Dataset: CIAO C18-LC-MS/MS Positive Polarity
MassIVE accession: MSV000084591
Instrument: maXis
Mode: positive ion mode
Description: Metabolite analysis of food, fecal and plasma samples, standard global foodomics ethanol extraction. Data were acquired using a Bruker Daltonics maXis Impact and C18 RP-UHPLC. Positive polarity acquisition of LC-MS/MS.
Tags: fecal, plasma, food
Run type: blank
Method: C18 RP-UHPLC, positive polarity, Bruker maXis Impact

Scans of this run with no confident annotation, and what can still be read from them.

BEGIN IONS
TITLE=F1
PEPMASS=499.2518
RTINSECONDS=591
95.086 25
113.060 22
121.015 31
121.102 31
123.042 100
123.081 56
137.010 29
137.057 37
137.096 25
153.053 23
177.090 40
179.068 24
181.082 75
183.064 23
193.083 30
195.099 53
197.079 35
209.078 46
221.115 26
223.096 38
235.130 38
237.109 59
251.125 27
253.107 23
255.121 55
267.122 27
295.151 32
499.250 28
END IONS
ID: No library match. No confident formula. Small ions: 95.086 C7H11+.

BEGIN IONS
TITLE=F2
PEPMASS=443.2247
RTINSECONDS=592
97.065 27 C6H9O+
109.064 24 C7H9O+
109.101 28 C8H13+
113.060 26 C6H9O2+
121.063 23
123.041 100
123.080 81
124.046 25
125.020 24 C4H6NaO3+
137.057 45
139.074 27 C6H12NaO2+
179.067 37
179.106 27 C11H15O2+
181.084 55
183.064 41
193.085 38
195.099 29
197.078 86
209.079 37
211.096 23 C11H15O4+
223.092 31
237.109 53
251.125 22 C12H20NaO4+
253.104 23 C11H18NaO5+
255.120 61
295.150 29 C14H24NaO5+
311.145 29 C14H24NaO6+
443.228 38 C20H36NaO9+ (precursor)
END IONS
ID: Ion C20H36NaO9+, likely [M+Na]+ of C20H36O9; structure open. Estimated probability 0.71.

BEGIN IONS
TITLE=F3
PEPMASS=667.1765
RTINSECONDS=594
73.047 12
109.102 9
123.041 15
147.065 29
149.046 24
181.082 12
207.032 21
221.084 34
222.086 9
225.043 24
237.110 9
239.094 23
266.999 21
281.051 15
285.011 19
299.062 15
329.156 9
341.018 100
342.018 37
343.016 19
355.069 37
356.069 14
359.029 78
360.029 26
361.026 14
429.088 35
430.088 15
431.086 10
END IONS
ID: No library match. No confident formula. Small ions: 109.102 C8H13+.

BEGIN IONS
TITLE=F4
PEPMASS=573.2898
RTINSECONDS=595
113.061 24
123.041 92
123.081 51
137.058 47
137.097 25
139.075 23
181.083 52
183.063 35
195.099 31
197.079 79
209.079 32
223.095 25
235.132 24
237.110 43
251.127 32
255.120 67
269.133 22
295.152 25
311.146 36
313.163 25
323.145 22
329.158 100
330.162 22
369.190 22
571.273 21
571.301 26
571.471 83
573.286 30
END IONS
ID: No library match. No confident formula. Small ions: 113.061 C6H9O2+.

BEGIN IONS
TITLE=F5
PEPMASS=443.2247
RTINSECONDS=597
73.048 22
97.065 40 C6H9O+
109.065 23 C7H9O+
109.102 29 C8H13+
111.081 22 C7H11O+
121.063 27
123.042 100
123.081 63
137.058 49
137.095 47
139.075 28 C8H11O2+
147.066 45 C6H11O4+
165.052 25 C7H10NaO3+
177.089 25
179.068 25
181.083 49
183.064 43
195.100 31
197.079 40
209.080 30
225.043 30
237.110 42
237.146 30 C12H22NaO3+
255.122 63
295.151 22 C14H24NaO5+
324.988 24
341.017 45
359.031 28
END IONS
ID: Ion formula probably C20H36NaO9+. Estimated probability 0.74.

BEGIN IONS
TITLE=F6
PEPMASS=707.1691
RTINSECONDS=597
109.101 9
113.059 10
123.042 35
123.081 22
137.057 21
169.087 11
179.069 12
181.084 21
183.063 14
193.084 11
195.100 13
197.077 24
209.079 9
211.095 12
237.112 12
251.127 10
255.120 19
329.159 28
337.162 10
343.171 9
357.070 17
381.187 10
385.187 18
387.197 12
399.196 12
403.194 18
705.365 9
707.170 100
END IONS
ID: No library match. No confident formula. Small ions: 109.101 C8H13+.

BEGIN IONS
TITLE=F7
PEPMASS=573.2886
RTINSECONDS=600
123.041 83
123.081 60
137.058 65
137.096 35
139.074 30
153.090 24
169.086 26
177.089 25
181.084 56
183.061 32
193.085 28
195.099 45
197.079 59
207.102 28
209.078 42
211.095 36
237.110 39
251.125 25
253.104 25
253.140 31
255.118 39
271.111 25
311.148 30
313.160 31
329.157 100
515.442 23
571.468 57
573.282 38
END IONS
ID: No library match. No confident formula.

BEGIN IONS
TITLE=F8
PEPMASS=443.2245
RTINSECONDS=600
97.065 29 C6H9O+
99.043 27 C5H7O2+
109.103 28
111.080 23 C7H11O+
121.100 27
123.041 100
123.079 68
124.086 23
137.058 40
137.095 28
139.074 42 C8H11O2+
151.073 28 C7H12NaO2+
177.090 38
179.069 34
179.105 21
181.083 36
183.062 29
193.084 44
195.099 33
197.078 43
209.080 39
211.095 22
223.095 24
235.129 32
237.110 38
237.149 34 C14H21O3+
255.118 77
443.231 33
END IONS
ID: Ion C20H36NaO9+, likely [M+Na]+ of C20H36O9; structure open. Estimated probability 0.71.

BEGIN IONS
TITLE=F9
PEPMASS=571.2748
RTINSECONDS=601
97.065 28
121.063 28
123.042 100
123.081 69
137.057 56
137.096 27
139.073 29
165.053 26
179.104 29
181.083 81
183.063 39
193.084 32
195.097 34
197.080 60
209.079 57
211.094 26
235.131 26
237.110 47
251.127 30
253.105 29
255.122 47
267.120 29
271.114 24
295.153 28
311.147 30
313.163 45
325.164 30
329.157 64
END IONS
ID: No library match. No confident formula.

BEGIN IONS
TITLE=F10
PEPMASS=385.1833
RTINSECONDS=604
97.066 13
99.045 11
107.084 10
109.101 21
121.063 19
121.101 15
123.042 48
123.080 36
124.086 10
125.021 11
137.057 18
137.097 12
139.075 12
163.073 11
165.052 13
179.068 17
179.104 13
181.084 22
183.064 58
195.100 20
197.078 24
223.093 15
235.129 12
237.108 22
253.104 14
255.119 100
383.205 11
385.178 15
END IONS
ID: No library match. Candidate ion formulas, none certain: C17H30NaO8+ 0.10. Small ions: 109.101 C8H13+, 97.066 C6H9O+.

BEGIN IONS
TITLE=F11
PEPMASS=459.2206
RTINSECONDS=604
97.064 33 C6H9O+
109.102 24 C8H13+
111.044 19 C6H7O2+
113.061 21 C6H9O2+
115.076 31 C6H11O2+
121.013 49 C3H5O5+
123.041 93
123.080 100
137.009 35 C3H5O6+
137.057 59
137.097 33
138.064 20
153.003 22 C3H5O7+
163.111 18 C11H15O+
165.092 26 C10H13O2+
169.085 30 C9H13O3+
179.068 22
179.104 28 C9H16NaO2+
181.083 36
183.064 41
193.083 30
195.100 18
197.078 41
209.077 21
237.109 22
255.121 71
269.135 58 C12H22NaO5+
329.157 22
END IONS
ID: Ion formula probably C20H36NaO10+. Another ion of the same compound would help confirm this. Estimated probability 0.82.

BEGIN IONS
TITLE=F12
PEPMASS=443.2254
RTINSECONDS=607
97.065 29 C6H9O+
99.044 25 C5H7O2+
109.065 22 C7H9O+
109.101 26 C8H13+
113.059 22 C6H9O2+
121.102 25
123.041 100
123.080 91
124.085 31
137.055 24
137.095 27
163.073 22 C8H12NaO2+
169.086 31 C9H13O3+
177.089 25
179.068 26
181.084 45
183.062 28
195.099 49
197.079 37
209.078 28
223.094 27
235.131 28
237.107 52
237.148 26 C14H21O3+
251.127 29 C12H20NaO4+
255.121 70
311.148 24 C14H24NaO6+
443.221 27 C20H36NaO9+ (precursor)
END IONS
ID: Ion formula probably C20H36NaO9+. A better scan would help confirm this. Estimated probability 0.69.

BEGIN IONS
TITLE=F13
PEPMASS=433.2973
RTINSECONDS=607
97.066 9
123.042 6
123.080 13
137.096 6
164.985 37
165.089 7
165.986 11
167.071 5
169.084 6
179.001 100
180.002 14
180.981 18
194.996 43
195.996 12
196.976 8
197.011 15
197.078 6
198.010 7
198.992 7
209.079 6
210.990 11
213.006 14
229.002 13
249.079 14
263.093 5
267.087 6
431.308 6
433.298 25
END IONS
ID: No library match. No confident formula. Small ions: 97.066 C6H9O+.

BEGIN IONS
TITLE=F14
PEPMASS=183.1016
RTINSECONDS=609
79.053 13 C6H7+
81.071 9
91.055 11 C7H7+
93.071 12
95.084 11
96.089 5
96.937 6
97.065 5 C6H9O+
109.065 7 C7H9O+
116.972 5
121.062 6
123.081 100
124.084 24
125.059 9 C7H9O2+
137.097 6
141.069 8
155.088 6
END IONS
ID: Ion formula probably C10H15O3+. This spectrum alone may not be enough to confirm it. Estimated probability 0.84.

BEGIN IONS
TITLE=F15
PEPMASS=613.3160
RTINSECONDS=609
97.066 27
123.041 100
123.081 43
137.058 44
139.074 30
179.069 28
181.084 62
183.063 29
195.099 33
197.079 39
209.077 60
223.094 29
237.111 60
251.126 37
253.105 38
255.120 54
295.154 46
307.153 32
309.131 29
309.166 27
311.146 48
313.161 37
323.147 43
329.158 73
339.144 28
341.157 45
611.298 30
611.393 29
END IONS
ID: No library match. No confident formula.

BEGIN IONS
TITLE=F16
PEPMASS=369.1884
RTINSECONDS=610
85.030 20
95.086 30 C7H11+
97.065 40 C6H9O+
107.085 23 C8H11+
109.065 23 C7H9O+
109.101 33 C8H13+
113.058 18 C4H10NaO2+
119.085 22 C9H11+
121.063 36
121.102 39
123.042 74
123.081 100
123.118 23 C9H15+
137.059 18
137.094 36
139.076 28 C8H11O2+
165.090 20 C10H13O2+
179.067 26
179.104 23 C9H16NaO2+
181.085 64
183.063 48
195.098 22
197.080 22
209.079 70
223.093 26
237.109 76
255.119 35
369.187 40 C17H30NaO7+ (precursor)
END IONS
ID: Ion C17H30NaO7+, likely [M+Na]+ of C17H30O7; structure open. Estimated probability 0.77.

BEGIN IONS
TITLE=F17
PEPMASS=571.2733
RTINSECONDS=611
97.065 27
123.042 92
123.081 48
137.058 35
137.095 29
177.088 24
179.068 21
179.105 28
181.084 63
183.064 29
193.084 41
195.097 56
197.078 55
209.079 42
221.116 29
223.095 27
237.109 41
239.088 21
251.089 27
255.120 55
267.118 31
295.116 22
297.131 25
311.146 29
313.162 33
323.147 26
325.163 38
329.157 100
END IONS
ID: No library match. No confident formula. Small ions: 97.065 C6H9O+.

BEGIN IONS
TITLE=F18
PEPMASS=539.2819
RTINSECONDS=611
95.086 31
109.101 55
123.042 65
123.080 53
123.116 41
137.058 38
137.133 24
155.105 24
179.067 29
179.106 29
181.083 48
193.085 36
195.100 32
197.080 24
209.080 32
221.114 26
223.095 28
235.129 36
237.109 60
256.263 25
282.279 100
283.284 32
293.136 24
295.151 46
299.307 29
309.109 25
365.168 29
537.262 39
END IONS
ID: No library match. No confident formula. Small ions: 137.133 C10H17+, 123.116 C9H15+, 109.101 C8H13+, 95.086 C7H11+.

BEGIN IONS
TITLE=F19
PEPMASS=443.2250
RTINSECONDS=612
95.086 40 C7H11+
97.065 37 C6H9O+
109.065 38 C7H9O+
109.101 23 C8H13+
119.087 21
121.063 24
121.102 29
123.041 98
123.080 100
124.087 27
137.057 31
137.096 33
139.074 35 C6H12NaO2+
165.052 21 C7H10NaO3+
177.087 21
179.067 23
179.104 38 C9H16NaO2+
181.083 47
183.063 47
193.084 24
195.099 29
197.077 50
209.079 22
235.131 23
237.110 51
255.119 60
311.147 27 C14H24NaO6+
443.224 30 C20H36NaO9+ (precursor)
END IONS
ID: Ion formula probably C20H36NaO9+. A better scan would help confirm this. Estimated probability 0.72.
